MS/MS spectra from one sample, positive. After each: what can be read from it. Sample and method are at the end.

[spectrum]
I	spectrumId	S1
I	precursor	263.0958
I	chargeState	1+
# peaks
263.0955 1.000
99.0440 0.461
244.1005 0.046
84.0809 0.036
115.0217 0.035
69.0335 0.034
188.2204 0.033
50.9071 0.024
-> Ion formula probably C12H15N4OS+. This scan alone may not settle the call. Eluted at 0.5 min.

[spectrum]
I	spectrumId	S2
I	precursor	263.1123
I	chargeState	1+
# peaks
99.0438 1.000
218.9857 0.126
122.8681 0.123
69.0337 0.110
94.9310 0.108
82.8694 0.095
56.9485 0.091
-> Ion formula probably C11H19O7+. This scan alone may not settle the call. Eluted at 0.5 min.

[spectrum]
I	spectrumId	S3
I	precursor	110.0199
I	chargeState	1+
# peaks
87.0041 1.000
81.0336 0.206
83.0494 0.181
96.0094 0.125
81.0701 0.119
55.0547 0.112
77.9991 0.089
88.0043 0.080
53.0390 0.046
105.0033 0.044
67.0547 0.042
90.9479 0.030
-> Likely magnesium adduct ion: MgC2H4N3O+. This scan alone may not settle the call. Eluted at 0.5 min.

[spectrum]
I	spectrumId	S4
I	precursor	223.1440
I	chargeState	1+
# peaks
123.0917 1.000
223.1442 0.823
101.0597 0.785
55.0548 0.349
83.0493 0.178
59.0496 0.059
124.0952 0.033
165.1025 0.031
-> Ion formula probably C12H19N2O2+. Eluted at 0.5 min.

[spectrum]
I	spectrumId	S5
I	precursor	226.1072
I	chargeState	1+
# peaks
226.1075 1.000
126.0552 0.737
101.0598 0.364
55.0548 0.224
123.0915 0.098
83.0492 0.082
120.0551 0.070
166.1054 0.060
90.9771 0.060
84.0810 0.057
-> Ion formula probably C11H16NO4+. Eluted at 0.5 min.
Ranked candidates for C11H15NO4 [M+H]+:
5-(3-hydroxy-2-methyl-4-oxo-1-pyridinyl)pentanoic acid, Cc1c(O)c(=O)ccn1CCCCC(=O)O: 0.35
other: 0.65

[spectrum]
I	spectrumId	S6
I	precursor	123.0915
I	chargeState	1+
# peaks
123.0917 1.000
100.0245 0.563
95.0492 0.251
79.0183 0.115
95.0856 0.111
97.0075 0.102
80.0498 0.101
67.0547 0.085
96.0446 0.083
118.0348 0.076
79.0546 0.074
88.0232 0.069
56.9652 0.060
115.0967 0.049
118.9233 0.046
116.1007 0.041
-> Ion formula probably C7H11N2+. This scan alone may not settle the call. Eluted at 0.5 min.

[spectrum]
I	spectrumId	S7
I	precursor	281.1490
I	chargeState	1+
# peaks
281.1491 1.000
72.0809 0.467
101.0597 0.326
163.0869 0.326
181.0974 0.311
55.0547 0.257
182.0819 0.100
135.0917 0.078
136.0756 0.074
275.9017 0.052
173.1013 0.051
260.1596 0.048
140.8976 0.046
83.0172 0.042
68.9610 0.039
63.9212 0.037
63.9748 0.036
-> Ion formula probably C14H21N2O4+. This ion alone may not settle the call. Eluted at 0.5 min.

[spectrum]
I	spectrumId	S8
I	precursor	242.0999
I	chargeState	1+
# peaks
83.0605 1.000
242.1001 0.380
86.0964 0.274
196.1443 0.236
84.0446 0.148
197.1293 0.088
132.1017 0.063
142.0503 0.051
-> Ion formula C9H17NNaO5+; adduct and structure open. Eluted at 0.5 min.

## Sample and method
Organism: Rattus norvegicus
Mass spectrometer: Q Exactive
Preparation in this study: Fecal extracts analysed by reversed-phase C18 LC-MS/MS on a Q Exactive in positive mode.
Run details: setting: chronic disruption of rhythms; material: feces; treatment: prebiotic diet
Study: ONR Primary - Rat - fecal
Tags: ONR, Stool, metabolomics, sleep, GNPS
